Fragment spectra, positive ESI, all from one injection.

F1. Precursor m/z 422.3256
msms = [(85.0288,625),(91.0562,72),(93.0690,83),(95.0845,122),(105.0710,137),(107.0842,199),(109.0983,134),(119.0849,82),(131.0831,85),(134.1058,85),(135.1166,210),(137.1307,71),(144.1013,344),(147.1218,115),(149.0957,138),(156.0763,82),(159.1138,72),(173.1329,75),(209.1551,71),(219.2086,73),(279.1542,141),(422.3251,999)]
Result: Composition C25H44NO4+; not identified further. A better scan would help confirm this. Confidence 0.96. Retention time: 3.8 min.
Peak assignments: 422.3251 precursor; 173.1329 C13H17+; 149.0957 C10H13O+; 144.1013 C7H14NO2+; 135.1166 C10H15+; 119.0849 C9H11+; 95.0845 C7H11+; 93.0690 C7H9+; 85.0288 C4H5O2+

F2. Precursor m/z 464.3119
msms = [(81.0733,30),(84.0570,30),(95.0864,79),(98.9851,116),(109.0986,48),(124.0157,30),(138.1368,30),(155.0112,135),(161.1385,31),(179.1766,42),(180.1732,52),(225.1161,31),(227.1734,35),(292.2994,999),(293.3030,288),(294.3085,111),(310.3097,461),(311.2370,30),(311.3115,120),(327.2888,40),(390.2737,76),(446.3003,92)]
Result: Likely the lipid LPE O-18:2 (C23H46NO6P, [M+H]+). A better scan would help confirm this. Confidence 0.71. Retention time: 3.9 min.
Peak assignments: 446.3003 C23H45NO5P+ loss of H2O; 310.3097 C20H40NO+; 292.2994 C20H38N+; 155.0112 C3H8O5P+; 98.9851 H4O4P+; 95.0864 C7H11+

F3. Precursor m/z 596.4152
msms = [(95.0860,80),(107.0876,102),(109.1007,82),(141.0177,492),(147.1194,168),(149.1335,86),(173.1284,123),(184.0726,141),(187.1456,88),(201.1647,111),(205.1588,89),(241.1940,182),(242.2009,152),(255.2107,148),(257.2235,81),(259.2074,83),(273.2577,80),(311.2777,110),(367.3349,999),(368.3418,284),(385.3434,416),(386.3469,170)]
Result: Ion formula probably C33H58NO8+. A better scan would help confirm this. Confidence 0.77. Retention time: 3.9 min.
Peak assignments: 368.3418 C27H44+•; 367.3349 C27H43+; 273.2577 C20H33+; 255.2107 C19H27+; 241.1940 C18H25+; 205.1588 C14H21O+; 184.0726 C9H12O4+•; 141.0177 C6H5O4+; 109.1007 C8H13+; 95.0860 C7H11+

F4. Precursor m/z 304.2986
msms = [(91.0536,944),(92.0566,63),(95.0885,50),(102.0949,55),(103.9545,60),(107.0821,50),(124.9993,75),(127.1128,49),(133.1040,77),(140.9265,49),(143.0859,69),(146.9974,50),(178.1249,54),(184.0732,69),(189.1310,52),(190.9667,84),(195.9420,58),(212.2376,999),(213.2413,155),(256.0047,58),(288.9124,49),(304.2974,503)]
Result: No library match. Ranked ion formulas (unconfirmed): C21H38N+ (score 0.33, explains 34%). Fragments with one fitting formula: 91.0536 C7H7+. Possible markers: 91.0536 (benzyl or tropylium). Retention time: 4.0 min.

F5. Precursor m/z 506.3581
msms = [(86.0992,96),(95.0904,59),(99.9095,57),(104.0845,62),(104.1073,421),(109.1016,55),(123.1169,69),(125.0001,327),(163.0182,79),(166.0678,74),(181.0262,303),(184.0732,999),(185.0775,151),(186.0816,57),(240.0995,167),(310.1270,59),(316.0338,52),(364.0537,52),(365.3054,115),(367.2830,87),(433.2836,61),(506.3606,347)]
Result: Likely the lipid LPC O-18:2 (C26H52NO6P, [M+H]+). Confidence 0.88. Retention time: 4.0 min.
Peak assignments: 506.3606 precursor; 365.3054 C23H41O3+; 240.0995 C8H19NO5P+; 184.0732 C5H15NO4P+; 181.0262 C5H10O5P+; 125.0001 C2H6O4P+; 123.1169 C9H15+; 109.1016 C8H13+; 104.1073 C5H14NO+

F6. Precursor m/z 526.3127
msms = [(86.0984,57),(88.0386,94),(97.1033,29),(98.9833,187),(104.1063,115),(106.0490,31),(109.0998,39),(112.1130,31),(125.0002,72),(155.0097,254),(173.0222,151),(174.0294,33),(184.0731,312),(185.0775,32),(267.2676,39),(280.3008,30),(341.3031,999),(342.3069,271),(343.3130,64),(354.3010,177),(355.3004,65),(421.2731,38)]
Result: A weak lead: LPS 18:0, C24H48NO9P, [M+H]+. Confidence 0.56. Retention time: 4.0 min.
Peak assignments: 354.3010 C21H40NO3+; 341.3031 C21H41O3+; 184.0731 C5H15NO4P+; 155.0097 C3H8O5P+; 125.0002 C2H6O4P+; 104.1063 C5H14NO+; 98.9833 H4O4P+; 88.0386 C3H6NO2+

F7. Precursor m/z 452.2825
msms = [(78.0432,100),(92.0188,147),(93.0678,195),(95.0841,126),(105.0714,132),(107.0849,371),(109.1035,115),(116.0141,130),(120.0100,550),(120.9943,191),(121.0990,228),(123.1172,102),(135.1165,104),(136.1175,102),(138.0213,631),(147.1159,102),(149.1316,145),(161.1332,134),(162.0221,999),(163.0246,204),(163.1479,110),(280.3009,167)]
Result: Ion formula probably C25H42NO4S+. A better scan would help confirm this. Confidence 0.76. Retention time: 4.1 min.
Peak assignments: 280.3009 C19H38N+; 163.1479 C12H19+; 162.0221 C5H8NO3S+; 161.1332 C12H17+; 149.1316 C11H17+; 147.1159 C11H15+; 138.0213 C3H8NO3S+; 135.1165 C10H15+; 123.1172 C9H15+; 120.9943 C3H5O3S+; 107.0849 C8H11+

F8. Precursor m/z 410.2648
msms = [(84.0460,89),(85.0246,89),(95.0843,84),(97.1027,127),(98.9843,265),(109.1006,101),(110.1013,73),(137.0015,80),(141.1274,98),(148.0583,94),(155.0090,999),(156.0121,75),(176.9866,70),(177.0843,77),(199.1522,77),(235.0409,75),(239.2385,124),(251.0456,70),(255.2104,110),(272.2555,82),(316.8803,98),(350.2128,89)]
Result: Composition C19H41NO6P+; not identified further. A better scan would help confirm this. Retention time: 4.2 min.

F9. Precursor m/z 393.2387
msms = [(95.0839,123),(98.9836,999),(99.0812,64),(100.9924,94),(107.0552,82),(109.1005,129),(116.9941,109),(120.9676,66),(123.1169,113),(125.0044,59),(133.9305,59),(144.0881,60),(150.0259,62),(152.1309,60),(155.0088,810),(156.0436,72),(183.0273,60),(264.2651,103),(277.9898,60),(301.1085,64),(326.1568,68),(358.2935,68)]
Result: Ion C19H38O6P+, likely [M+H]+ of C19H37O6P; structure open. A better scan would help confirm this. Confidence 0.72. Retention time: 4.2 min.
Candidates for C19H37O6P [M+H]+, with the chance of each: CPA(16:0/0:0), CCCCCCCCCCCCCCCC(=O)OCC1COP(=O)(O)O1: 30%; none of these: 70%
Peak assignments: 123.1169 C9H15+; 120.9676 C2H2O4P+; 109.1005 C8H13+; 99.0812 C6H11O+; 98.9836 H4O4P+

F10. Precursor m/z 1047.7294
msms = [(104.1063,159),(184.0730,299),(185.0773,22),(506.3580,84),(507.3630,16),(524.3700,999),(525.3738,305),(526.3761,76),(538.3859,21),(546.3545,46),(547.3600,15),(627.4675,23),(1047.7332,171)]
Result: Composition C52H109N2O14P2+; not identified further. Some main peaks are unassigned, so the spectrum may be mixed. Retention time: 4.3 min.

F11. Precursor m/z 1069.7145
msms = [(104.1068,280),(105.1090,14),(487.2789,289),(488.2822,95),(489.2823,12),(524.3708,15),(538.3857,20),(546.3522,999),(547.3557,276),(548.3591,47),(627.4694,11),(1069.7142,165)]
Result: Composition C52H108N2NaO14P2+; not identified further. Some main peaks are unassigned, so the spectrum may be mixed. Retention time: 4.3 min.

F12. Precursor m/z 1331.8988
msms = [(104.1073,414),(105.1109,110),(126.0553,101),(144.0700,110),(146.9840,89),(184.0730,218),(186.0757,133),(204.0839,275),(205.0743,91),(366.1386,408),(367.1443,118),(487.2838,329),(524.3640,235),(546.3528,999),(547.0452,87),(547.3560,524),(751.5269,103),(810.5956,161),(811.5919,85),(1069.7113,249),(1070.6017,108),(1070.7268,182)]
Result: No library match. No confident formula. Fragments with one fitting formula: 126.0553 C6H8NO2+, 104.1073 C5H14NO+. Possible markers: 104.1073 (choline). Retention time: 4.3 min.

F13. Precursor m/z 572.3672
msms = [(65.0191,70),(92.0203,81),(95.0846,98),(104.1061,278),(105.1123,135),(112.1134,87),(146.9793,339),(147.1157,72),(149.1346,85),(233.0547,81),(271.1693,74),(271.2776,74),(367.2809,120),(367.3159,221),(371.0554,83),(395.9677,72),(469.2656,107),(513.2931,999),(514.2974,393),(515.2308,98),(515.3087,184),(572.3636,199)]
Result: Ion C28H56NNaO7P+, likely [M+Na]+ of C28H56NO7P; structure open. Likely class: Glycerophospholipids. Confidence 0.77. Retention time: 4.5 min.
Peak assignments: 572.3636 precursor; 515.3087 C25H49NaO7P+ loss of C3H7N; 513.2931 C25H47NaO7P+ loss of C3H9N; 367.3159 C21H44NaO3+; 367.2809 C20H40NaO4+; 271.1693 C18H23O2+; 233.0547 C7H15NaO5P+; 147.1157 C11H15+; 104.1061 C5H14NO+; 95.0846 C7H11+

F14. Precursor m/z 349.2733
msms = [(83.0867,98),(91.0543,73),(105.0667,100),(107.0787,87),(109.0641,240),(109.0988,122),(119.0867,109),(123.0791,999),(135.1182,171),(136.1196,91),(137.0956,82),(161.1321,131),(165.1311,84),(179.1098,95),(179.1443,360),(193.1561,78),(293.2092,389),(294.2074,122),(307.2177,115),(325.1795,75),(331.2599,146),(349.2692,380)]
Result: Ion formula probably C22H37O3+. Retention time: 4.6 min.

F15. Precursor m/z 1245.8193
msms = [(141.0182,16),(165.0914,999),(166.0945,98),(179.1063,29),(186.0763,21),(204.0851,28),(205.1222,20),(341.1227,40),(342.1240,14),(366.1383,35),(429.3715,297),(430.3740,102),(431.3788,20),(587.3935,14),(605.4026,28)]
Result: Ion formula probably C70H117O18+. Likely class: Prenol lipids. Confidence 0.77. Retention time: 4.7 min.
Peak assignments: 429.3715 C29H49O2+; 341.1227 C16H21O8+; 165.0914 C10H13O2+

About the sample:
Organism or sample type: Mus musculus
Mass spectrometer: impact
Study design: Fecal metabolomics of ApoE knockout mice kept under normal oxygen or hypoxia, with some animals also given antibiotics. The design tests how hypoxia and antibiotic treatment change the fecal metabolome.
Genotype: ApoE knockout
Material: feces
Project: ApoE-Knockout Mice Hypoxia Antibiotics
MassIVE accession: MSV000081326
